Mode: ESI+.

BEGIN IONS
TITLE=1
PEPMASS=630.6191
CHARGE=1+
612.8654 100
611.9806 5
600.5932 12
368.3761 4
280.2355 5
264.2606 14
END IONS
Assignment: Ion formula probably C42H80NO2+. Much of the strong signal is not assigned to this ion. tR 1484 s.

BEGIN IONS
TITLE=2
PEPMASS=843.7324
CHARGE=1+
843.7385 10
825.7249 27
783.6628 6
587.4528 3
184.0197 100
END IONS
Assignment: Ion formula probably C49H100N2O6P+. This scan alone may not settle the call. tR 1520 s.

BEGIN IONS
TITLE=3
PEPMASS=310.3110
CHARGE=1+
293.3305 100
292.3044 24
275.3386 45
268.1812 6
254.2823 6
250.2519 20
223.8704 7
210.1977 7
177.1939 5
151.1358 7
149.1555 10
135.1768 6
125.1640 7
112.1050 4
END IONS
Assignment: Composition C20H40NO+; not identified further. This scan alone may not settle the call. Much of the strong signal is not assigned to this ion. tR 1490 s.

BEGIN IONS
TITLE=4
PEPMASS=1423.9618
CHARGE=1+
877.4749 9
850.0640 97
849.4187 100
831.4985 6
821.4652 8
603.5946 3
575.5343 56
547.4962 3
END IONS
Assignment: Ion formula probably C77H142NaO17P2+. This scan alone may not settle the call. Much of the strong signal is not assigned to this ion. tR 1504 s.

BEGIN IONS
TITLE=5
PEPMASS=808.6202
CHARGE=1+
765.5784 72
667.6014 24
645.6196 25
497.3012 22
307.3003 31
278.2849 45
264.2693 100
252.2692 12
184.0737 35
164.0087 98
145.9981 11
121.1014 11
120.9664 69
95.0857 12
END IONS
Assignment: Ion formula probably C45H88NNaO7P+. Class: Glycerophospholipids. This ion alone may not settle the call. (p = 0.88). tR 1498 s.

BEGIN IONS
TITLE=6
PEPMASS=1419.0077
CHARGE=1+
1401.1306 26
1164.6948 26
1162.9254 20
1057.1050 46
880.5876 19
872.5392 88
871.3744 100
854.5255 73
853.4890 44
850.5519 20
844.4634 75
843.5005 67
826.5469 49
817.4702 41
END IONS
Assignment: Ion formula probably C77H146NO17P2+. Much of the strong signal is not assigned to this ion. tR 1503 s.

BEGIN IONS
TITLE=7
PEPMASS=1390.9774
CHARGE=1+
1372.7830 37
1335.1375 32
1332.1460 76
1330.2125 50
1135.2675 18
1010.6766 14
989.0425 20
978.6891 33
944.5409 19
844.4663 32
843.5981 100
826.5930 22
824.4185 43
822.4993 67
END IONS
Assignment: Ion formula probably C75H142NO17P2+. This scan alone may not settle the call. Much of the strong signal is not assigned to this ion. tR 1479 s.

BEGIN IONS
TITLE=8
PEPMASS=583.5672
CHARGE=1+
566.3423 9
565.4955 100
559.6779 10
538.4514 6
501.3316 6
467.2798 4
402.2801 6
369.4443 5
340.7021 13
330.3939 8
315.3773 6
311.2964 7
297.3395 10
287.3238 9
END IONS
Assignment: Composition C37H75O4+; not identified further. This scan alone may not settle the call. Much of the strong signal is not assigned to this ion. tR 1517 s.

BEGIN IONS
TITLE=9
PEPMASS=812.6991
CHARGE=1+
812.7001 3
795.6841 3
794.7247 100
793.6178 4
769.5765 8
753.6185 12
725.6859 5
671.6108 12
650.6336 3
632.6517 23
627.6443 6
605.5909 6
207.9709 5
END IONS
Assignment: Ion formula probably C48H94NO8+. This scan alone may not settle the call. Much of the strong signal is not assigned to this ion. tR 1482 s.

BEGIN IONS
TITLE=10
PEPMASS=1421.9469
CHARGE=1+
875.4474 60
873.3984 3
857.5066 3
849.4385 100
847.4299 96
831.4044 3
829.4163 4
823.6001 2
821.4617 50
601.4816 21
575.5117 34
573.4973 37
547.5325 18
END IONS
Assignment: Ion formula probably C77H140NaO17P2+. This ion alone may not settle the call. Much of the strong signal is not assigned to this ion. tR 1486 s.

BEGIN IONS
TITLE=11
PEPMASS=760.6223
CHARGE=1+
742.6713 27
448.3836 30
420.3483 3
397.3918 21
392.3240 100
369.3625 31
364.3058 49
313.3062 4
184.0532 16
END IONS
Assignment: Ion formula probably C43H87NO7P+. This scan alone may not settle the call. tR 1498 s.

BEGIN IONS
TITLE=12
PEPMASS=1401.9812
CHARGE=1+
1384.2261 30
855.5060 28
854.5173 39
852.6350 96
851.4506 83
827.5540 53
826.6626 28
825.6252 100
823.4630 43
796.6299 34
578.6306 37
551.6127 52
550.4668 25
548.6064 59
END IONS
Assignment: Ion formula probably C77H143O17P2+. This ion alone may not settle the call. Much of the strong signal is not assigned to this ion. tR 1505 s.

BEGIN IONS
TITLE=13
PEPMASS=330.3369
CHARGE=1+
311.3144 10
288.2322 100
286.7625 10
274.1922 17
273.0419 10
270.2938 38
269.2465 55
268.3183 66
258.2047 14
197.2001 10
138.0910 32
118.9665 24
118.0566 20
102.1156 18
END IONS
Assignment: Ion formula probably C20H44NO2+. Much of the strong signal is not assigned to this ion. tR 1496 s.

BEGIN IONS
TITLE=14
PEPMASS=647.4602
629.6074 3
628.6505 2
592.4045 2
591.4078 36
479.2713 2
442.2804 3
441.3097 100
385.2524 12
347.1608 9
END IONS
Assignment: Composition C42H64O3P+; not identified further. This scan alone may not settle the call. Much of the strong signal is not assigned to this ion. tR 1492 s.

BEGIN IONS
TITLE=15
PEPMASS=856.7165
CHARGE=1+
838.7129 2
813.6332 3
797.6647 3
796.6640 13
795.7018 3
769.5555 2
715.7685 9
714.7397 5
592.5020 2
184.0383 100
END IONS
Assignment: Ion formula probably C50H99NO7P+. This scan alone may not settle the call. (p = 0.72). tR 1494 s.

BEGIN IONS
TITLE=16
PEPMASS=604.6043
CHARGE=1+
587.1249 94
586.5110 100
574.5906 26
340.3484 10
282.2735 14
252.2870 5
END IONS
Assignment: Likely inorganic or metal-containing ion. (p = 0.80). tR 1478 s.

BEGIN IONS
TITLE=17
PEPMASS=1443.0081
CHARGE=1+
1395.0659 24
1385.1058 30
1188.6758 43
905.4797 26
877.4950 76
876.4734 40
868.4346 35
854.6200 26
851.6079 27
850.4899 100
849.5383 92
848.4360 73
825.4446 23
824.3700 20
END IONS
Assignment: Ion formula probably C79H146NO17P2+. This scan alone may not settle the call. Much of the strong signal is not assigned to this ion. tR 1489 s.

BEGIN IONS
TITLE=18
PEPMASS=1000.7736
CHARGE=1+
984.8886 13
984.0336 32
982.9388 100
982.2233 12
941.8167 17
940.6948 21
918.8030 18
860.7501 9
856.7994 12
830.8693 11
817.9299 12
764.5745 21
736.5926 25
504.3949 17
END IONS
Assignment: Ion formula probably C60H107NO8P+. This scan alone may not settle the call. tR 1497 s.

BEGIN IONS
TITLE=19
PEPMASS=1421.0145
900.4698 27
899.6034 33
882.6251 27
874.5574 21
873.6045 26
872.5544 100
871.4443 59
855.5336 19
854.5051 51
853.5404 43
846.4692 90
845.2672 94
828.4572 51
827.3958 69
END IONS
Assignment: Ion formula probably C77H146NO17P2+. The selected precursor is its M+2 isotope peak. tR 1507 s.

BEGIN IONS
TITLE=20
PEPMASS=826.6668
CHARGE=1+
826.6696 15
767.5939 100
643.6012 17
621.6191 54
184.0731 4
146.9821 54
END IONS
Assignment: Ion C46H94NNaO7P+, likely [M+Na]+ of C46H94NO7P; structure open. Class: Glycerophospholipids. (p = 0.78). tR 1499 s.

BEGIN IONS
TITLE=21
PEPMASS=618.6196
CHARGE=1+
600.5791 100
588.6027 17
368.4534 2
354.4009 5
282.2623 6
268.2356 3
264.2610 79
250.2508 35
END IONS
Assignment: Ion formula probably C41H80NO2+. This scan alone may not settle the call. tR 1507 s.

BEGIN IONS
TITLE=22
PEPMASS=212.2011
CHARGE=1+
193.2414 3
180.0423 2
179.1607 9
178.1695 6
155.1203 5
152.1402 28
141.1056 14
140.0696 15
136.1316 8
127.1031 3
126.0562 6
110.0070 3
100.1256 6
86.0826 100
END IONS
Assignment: Ion formula probably C13H26NO+. This scan alone may not settle the call. Much of the strong signal is not assigned to this ion. tR 1501 s.

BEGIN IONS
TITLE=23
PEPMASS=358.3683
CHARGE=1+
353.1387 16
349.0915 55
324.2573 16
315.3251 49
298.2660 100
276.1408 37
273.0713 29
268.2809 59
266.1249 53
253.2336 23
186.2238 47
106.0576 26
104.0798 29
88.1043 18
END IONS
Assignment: Ion formula probably C22H48NO2+. tR 1510 s.

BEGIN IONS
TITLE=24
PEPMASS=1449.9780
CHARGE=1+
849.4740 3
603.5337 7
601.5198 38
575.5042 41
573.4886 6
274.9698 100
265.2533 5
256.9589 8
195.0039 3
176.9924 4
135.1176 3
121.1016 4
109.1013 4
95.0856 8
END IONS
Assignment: Main product ions: 274.9698 C3H10NaO9P2+, 265.2533 C18H33O+, 256.9589 C3H8NaO8P2+, 95.0856 C7H11+. Ion formula probably C79H144NaO17P2+. (p = 0.64). tR 1512 s.

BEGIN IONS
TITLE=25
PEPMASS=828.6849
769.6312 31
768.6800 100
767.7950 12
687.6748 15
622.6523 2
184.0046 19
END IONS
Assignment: Ion formula probably C48H95NO7P+. This scan alone may not settle the call. tR 1495 s.

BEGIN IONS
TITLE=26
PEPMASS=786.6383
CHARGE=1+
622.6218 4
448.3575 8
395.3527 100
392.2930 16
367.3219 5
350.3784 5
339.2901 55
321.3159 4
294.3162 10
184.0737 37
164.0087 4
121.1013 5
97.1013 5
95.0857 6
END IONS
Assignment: Tentatively the lipid PE O-40:2 (C45H88NO7P, [M+H]+). (p = 0.62). tR 1503 s.

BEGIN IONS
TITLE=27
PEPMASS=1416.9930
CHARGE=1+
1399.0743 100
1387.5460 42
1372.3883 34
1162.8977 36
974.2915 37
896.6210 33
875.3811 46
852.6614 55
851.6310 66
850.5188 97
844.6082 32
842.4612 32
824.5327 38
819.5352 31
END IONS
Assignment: Ion formula probably C77H144NO17P2+. Much of the strong signal is not assigned to this ion. tR 1483 s.

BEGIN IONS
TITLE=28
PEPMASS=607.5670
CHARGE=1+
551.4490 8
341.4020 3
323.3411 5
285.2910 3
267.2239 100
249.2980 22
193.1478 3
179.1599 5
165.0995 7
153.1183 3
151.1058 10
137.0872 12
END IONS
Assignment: Composition C39H75O4+; not identified further. This scan alone may not settle the call. Much of the strong signal is not assigned to this ion. tR 1511 s.

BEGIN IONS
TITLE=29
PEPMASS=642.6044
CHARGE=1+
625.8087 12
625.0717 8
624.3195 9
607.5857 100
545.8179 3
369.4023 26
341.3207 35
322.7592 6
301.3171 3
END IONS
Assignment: Composition C39H80NO5+; not identified further. This scan alone may not settle the call. tR 1513 s.

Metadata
Sample origin: Homo sapiens
Mass spectrometer: LTQ Orbitrap Velos
This injection: time: 48 h; strain: HEK293T; material: cells; treatment: viral protein E plasmid
Project: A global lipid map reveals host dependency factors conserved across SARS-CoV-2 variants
